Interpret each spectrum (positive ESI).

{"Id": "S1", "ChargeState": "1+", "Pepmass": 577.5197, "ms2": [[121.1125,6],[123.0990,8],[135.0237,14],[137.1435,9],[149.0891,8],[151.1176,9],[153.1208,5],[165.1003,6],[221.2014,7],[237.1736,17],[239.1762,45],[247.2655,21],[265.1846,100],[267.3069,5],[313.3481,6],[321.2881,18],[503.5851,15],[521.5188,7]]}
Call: Best ion formula, uncertain: C37H69O4+. This scan alone may not settle the call. Much of the strong signal is not assigned to this ion. tR 940 s.

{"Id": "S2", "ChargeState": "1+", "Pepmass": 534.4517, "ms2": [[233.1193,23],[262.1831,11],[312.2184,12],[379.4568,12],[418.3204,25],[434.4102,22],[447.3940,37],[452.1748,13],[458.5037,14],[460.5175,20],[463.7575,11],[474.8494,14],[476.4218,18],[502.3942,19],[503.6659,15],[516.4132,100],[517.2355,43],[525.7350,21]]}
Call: Best ion formula, uncertain: C33H60NO4+. Much of the strong signal is not assigned to this ion. tR 944 s.

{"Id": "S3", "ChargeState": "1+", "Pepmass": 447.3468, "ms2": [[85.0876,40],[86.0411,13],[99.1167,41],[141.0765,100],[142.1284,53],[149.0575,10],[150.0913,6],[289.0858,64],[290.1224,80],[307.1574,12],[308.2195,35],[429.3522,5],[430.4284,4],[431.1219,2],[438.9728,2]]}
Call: Best ion formula, uncertain: C28H47O4+. This scan alone may not settle the call. Much of the strong signal is not assigned to this ion. tR 945 s.

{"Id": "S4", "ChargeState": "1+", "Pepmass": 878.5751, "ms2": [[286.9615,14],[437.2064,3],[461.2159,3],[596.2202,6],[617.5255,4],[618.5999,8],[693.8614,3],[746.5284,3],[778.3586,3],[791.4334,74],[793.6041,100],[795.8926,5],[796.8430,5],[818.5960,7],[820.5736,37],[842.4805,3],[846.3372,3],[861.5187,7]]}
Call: Best ion formula, uncertain: C45H85NO13P+. tR 945 s.

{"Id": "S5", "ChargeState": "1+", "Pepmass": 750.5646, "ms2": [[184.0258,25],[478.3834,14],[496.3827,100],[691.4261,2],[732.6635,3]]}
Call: Best ion formula, uncertain: C40H81NO9P+. This scan alone may not settle the call. tR 952 s.

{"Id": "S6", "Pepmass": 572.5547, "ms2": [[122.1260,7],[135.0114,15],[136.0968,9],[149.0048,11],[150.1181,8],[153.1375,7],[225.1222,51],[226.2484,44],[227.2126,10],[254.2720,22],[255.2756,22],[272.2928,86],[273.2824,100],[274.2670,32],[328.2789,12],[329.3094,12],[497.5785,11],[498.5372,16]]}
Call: Small ions: 136.0968 C5H14NO3+. No confident formula. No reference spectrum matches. tR 955 s.

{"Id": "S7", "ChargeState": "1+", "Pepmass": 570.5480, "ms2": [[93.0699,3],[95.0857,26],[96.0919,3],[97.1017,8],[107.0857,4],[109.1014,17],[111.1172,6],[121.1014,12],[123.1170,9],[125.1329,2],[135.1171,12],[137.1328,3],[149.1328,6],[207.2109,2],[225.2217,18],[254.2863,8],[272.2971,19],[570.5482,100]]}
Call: Small ions: 149.1328 C11H17+, 137.1328 C10H17+, 135.1171 C10H15+, 125.1329 C9H17+, 123.1170 C9H15+, 121.1014 C9H13+, 111.1172 C8H15+, 109.1014 C8H13+, 107.0857 C8H11+, 97.1017 C7H13+, 95.0857 C7H11+, 93.0699 C7H9+. No confident formula. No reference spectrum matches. tR 956 s.

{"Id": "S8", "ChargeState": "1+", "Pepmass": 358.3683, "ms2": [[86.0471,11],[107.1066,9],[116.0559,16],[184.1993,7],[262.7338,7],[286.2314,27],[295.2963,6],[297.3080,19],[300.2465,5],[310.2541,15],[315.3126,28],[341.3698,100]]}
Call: The ion is C22H48NO2+. Much of the strong signal is not assigned to this ion. tR 956 s.

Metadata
Sample origin: Homo sapiens
Mass spectrometer: LTQ Orbitrap Velos
This injection: treatment: viral protein NSP8 plasmid; strain: HEK293T; time: 48 h; material: cells
Project: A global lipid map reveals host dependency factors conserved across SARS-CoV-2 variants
